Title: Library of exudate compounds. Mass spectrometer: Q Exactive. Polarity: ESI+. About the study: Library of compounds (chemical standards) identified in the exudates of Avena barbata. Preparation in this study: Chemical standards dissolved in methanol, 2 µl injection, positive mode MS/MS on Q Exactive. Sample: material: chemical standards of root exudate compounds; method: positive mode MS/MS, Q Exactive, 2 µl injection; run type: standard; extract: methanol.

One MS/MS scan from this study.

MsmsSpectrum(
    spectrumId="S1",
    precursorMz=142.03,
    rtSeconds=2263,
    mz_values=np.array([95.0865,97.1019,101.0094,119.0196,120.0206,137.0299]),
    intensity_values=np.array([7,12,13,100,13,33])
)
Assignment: Formula: undetermined. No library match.
